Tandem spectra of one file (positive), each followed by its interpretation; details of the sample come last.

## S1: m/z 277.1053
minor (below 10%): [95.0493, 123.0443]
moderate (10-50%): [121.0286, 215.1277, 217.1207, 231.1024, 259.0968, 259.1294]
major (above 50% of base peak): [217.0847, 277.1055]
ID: Ion formula probably C13H18NaO5+. (p = 0.57). Retention 350 s.
Peaks: 95.0493: C6H7O+ loss of C7H11NaO4 | 121.0286: C7H5O2+ loss of C6H13NaO3 | 123.0443: C7H7O2+ loss of C6H11NaO3 | 217.0847: C11H14NaO3+ loss of C2H4O2 | 277.1055: precursor

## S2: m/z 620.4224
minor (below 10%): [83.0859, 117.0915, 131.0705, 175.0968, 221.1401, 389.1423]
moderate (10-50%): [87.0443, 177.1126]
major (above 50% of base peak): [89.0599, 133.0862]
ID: Ion formula probably C28H62NO13+. (p = 0.51). Retention 362 s.
Peaks: 87.0443: C4H7O2+ | 89.0599: C4H9O2+ | 117.0915: C6H13O2+ | 131.0705: C6H11O3+ | 133.0862: C6H13O3+ | 175.0968: C8H15O4+ | 177.1126: C8H17O4+

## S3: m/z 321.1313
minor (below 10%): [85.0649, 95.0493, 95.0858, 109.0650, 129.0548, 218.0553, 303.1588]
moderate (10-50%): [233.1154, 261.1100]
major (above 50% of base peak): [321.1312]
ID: Ion formula probably C15H22NaO6+. (p = 0.89). Retention 359 s.
Peaks: 85.0649: C5H9O+ | 95.0493: C6H7O+ | 95.0858: C7H11+ | 109.0650: C7H9O+ | 129.0548: C6H9O3+ loss of C9H13NaO3 | 218.0553: C10H11NaO4+• | 233.1154: C12H18NaO3+ loss of C3H4O3 | 261.1100: C13H18NaO4+ loss of C2H4O2 | 321.1312: precursor

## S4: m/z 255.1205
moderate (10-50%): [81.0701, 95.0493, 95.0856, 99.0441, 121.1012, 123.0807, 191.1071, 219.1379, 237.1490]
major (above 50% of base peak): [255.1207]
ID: Ion formula probably C11H20NaO5+. Another ion of the same compound would help confirm this. (p = 0.77). Retention 339 s.
Peaks: 81.0701: C6H9+ loss of C5H11NaO5 | 95.0493: C6H7O+ loss of C5H13NaO4 | 95.0856: C7H11+ loss of C4H9NaO5 | 99.0441: C5H7O2+ loss of C6H13NaO3 | 121.1012: C9H13+ loss of C2H7NaO5 | 123.0807: C8H11O+ loss of C3H9NaO4 | 255.1207: precursor

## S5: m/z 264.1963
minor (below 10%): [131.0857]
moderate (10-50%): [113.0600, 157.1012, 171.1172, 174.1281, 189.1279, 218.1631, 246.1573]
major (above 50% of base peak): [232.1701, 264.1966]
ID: Ion C16H26NO2+, likely [M+H]+ of C16H25NO2; structure open. (p = 0.82). Retention 361 s.
Peaks: 113.0600: C6H9O2+ loss of C10H17N | 131.0857: C10H11+ loss of C6H15NO2 | 171.1172: C13H15+ loss of C3H11NO2 | 174.1281: C12H16N+ loss of C4H10O2 | 189.1279: C13H17O+ loss of C3H9NO | 232.1701: C15H22NO+ loss of CH4O | 264.1966: precursor

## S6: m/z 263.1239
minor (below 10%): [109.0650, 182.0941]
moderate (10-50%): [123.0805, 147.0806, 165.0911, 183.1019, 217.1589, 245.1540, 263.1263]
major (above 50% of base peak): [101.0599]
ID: Ion formula probably C10H19N2O6+. This spectrum alone may not be enough to confirm it. (p = 0.72). Retention 367 s.
Peaks: 101.0599: C5H9O2+ loss of C5H10N2O4 | 109.0650: C7H9O+ loss of C3H10N2O5 | 123.0805: C8H11O+ loss of C2H8N2O5 | 263.1263: precursor

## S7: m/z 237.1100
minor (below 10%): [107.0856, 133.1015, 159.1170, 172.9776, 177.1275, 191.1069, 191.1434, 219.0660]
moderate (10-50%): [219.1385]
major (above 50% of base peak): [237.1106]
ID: Ion formula probably C11H18NaO4+. (p = 0.59). Retention 361 s.
Peaks: 107.0856: C8H11+ loss of C3H7NaO4 | 133.1015: C10H13+ loss of CH5NaO4 | 237.1106: precursor

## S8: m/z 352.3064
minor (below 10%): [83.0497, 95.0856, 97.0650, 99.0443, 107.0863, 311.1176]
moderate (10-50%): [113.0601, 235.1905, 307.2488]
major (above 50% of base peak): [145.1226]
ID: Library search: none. No confident formula. Mass differences fit C2H7N to 307.2488. By mass alone: 145.1226 C8H17O2+, 113.0601 C6H9O2+, 99.0443 C5H7O2+, 97.0650 C6H9O+, 95.0856 C7H11+, 83.0497 C5H7O+. Retention 363 s.

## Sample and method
Source given for the study: environmental samples
Instrument: Q Exactive
Preparation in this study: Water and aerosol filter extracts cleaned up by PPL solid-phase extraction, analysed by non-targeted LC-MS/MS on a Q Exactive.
Material: aerosol filter extract
Data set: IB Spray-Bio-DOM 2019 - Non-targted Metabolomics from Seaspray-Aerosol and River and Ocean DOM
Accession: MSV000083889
